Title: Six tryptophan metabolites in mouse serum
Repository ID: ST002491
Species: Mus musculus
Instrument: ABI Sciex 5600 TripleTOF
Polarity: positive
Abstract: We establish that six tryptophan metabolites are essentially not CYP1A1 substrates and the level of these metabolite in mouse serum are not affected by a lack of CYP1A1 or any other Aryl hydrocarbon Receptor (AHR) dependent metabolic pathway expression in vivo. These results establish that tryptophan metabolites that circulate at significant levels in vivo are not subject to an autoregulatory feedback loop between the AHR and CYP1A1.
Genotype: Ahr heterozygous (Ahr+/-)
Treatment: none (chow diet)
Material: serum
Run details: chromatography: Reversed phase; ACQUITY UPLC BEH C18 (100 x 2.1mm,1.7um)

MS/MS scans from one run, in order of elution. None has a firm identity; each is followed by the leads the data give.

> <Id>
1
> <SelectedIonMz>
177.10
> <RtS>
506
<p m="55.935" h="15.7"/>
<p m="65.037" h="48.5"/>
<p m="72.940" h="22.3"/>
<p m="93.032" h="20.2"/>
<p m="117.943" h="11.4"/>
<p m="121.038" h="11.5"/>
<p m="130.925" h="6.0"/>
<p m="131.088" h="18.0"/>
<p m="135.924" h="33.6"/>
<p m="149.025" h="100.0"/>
Likely inorganic or metal-containing ion. This scan alone may not settle the call.

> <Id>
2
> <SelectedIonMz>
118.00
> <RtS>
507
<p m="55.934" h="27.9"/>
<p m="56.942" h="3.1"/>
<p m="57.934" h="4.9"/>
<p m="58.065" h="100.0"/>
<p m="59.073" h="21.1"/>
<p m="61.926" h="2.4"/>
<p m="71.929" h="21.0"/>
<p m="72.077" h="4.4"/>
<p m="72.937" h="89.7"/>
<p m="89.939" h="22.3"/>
Likely inorganic or metal-containing ion.

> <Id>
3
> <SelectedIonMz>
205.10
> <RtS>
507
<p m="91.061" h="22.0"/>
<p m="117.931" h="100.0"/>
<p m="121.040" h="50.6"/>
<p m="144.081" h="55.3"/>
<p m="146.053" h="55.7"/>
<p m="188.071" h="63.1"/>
Likely inorganic or metal-containing ion. This scan alone may not settle the call.

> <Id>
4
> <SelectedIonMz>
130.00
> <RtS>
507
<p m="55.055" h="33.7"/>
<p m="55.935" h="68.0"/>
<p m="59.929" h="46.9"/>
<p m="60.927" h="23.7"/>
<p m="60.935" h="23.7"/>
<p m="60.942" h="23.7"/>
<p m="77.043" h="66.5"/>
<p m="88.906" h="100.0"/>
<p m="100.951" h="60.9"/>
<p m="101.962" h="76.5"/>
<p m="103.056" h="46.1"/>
Likely inorganic or metal-containing ion.

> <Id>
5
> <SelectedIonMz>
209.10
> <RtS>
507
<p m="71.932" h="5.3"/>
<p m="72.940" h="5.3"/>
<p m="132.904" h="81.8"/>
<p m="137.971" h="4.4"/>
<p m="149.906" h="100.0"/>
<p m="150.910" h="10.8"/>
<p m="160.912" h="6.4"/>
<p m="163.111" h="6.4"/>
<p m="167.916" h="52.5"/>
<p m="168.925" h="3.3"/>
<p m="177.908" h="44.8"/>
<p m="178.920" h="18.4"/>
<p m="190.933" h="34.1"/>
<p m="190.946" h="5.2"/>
Likely inorganic or metal-containing ion.

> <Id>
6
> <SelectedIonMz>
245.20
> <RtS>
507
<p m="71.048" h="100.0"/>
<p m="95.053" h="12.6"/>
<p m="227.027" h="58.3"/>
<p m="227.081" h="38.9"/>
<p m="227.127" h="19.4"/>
Likely inorganic or metal-containing ion. This scan alone may not settle the call.

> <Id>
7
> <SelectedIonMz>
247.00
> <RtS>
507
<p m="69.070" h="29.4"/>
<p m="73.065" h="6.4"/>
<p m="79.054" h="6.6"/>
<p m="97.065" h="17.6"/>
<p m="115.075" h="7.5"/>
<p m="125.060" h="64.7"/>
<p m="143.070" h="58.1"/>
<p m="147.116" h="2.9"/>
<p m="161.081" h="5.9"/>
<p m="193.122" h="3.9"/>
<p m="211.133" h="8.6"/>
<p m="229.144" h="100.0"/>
By mass alone: 79.054 C6H7+.

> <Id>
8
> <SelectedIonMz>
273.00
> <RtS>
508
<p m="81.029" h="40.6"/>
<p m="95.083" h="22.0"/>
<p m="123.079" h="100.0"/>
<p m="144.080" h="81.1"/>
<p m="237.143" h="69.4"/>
Likely inorganic or metal-containing ion. This scan alone may not settle the call.

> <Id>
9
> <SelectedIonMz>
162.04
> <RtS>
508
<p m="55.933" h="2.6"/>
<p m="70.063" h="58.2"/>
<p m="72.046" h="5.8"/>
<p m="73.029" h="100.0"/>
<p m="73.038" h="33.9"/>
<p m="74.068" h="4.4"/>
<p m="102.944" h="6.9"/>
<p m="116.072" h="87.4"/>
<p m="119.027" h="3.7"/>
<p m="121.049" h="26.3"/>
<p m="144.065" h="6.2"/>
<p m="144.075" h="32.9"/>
By mass alone: 73.029 C3H5O2+.

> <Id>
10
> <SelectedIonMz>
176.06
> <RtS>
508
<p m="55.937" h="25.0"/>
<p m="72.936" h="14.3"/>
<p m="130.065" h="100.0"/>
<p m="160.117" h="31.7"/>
Likely inorganic or metal-containing ion. This scan alone may not settle the call.

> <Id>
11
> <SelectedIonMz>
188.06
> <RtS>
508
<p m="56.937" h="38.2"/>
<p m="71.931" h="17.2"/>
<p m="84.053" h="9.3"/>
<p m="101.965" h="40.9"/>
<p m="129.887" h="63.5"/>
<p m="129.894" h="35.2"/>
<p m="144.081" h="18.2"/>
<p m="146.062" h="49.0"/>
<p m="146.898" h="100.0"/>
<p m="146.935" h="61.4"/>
Likely inorganic or metal-containing ion. This scan alone may not settle the call.

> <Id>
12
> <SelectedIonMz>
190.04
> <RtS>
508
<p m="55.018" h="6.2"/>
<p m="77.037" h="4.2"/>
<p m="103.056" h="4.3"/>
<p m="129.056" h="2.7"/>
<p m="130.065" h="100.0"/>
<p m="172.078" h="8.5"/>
Likely inorganic or metal-containing ion. This scan alone may not settle the call.

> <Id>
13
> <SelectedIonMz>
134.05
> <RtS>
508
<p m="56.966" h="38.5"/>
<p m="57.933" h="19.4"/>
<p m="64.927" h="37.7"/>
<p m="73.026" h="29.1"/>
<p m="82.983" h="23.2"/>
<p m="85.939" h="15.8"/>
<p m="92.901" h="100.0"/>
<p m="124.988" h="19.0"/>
Likely inorganic or metal-containing ion. This scan alone may not settle the call.

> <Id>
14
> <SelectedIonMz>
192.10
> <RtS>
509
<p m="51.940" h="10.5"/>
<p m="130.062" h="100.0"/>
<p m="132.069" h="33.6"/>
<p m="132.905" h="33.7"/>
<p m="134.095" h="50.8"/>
Likely inorganic or metal-containing ion. This scan alone may not settle the call.

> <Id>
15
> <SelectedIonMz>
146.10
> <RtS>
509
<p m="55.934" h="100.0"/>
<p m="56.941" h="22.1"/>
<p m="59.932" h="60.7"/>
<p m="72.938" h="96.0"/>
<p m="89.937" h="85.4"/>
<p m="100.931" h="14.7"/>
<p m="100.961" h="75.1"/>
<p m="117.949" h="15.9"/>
Likely inorganic or metal-containing ion.

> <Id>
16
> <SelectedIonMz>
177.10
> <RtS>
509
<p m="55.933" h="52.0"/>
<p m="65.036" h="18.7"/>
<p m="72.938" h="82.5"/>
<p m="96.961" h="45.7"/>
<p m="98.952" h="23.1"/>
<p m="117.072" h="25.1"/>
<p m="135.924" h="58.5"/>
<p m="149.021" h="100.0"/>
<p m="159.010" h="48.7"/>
Likely inorganic or metal-containing ion. This scan alone may not settle the call.

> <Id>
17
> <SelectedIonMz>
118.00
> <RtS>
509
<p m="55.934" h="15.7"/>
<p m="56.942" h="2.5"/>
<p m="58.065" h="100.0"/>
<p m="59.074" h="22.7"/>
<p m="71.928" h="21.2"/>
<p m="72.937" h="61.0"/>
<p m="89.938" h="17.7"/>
Likely inorganic or metal-containing ion.

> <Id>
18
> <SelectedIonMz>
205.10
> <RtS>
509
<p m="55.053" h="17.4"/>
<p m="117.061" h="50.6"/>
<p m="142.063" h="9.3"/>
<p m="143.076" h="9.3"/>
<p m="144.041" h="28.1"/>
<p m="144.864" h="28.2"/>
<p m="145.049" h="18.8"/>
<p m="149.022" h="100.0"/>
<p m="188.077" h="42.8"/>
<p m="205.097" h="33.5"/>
Likely inorganic or metal-containing ion. This scan alone may not settle the call.

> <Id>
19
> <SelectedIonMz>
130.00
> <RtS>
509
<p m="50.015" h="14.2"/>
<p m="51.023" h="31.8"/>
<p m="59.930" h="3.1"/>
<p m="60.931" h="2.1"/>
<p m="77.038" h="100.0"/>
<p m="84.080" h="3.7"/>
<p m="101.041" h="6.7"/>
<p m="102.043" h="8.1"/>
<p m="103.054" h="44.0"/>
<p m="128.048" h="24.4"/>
Likely inorganic or metal-containing ion. This scan alone may not settle the call.

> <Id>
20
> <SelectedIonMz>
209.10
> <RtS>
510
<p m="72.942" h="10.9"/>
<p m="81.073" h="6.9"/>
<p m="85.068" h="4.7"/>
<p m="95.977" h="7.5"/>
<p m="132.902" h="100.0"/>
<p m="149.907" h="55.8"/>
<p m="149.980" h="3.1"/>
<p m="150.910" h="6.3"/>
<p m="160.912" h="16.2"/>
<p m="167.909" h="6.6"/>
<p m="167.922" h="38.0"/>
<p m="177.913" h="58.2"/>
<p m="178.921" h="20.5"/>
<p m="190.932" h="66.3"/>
Likely inorganic or metal-containing ion.

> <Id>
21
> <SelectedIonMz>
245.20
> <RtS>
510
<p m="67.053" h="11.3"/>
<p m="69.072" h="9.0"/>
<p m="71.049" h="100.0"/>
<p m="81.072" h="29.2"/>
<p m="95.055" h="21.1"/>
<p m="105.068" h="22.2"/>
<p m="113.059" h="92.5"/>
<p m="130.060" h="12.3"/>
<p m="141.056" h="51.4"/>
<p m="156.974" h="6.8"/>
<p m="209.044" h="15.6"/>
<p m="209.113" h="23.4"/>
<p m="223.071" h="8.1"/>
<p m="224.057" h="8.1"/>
Likely inorganic or metal-containing ion. This scan alone may not settle the call.

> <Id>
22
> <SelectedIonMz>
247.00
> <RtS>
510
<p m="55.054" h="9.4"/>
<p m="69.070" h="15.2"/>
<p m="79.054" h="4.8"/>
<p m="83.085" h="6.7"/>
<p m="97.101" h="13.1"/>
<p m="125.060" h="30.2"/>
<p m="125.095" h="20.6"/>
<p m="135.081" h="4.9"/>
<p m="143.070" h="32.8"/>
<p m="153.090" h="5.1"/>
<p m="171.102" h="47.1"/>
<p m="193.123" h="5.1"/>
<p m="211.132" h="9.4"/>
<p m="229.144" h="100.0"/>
Likely inorganic or metal-containing ion. This scan alone may not settle the call.

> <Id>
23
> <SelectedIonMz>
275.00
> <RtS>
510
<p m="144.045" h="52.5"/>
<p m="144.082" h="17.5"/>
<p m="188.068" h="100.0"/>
Likely inorganic or metal-containing ion. This scan alone may not settle the call.

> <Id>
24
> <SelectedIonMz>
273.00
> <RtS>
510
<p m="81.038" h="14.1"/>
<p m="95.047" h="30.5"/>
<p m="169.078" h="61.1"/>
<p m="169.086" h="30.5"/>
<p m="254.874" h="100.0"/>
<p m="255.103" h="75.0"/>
Likely inorganic or metal-containing ion. This scan alone may not settle the call.

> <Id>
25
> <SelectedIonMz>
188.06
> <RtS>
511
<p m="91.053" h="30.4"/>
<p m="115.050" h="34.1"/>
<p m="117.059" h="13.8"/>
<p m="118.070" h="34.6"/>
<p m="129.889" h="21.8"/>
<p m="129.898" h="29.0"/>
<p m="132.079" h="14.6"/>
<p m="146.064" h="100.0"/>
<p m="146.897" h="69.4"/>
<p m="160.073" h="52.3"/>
Likely inorganic or metal-containing ion. This scan alone may not settle the call.

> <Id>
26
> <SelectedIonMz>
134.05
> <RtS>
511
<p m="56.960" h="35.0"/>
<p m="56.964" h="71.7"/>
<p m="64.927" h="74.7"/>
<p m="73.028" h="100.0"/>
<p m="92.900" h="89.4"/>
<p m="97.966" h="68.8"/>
Likely inorganic or metal-containing ion. This scan alone may not settle the call.

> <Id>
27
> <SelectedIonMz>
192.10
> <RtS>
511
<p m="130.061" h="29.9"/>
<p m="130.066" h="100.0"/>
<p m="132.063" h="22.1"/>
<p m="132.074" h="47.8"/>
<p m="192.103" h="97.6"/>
Likely inorganic or metal-containing ion. This scan alone may not settle the call.

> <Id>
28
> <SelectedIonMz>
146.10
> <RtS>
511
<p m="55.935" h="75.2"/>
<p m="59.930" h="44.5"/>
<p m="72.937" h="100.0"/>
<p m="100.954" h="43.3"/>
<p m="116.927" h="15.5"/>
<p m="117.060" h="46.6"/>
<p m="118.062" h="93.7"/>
Likely inorganic or metal-containing ion. This scan alone may not settle the call.

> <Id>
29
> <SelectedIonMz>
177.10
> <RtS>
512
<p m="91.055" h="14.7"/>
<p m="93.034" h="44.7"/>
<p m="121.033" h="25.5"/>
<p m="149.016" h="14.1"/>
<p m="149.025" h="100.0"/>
Likely inorganic or metal-containing ion. This scan alone may not settle the call.
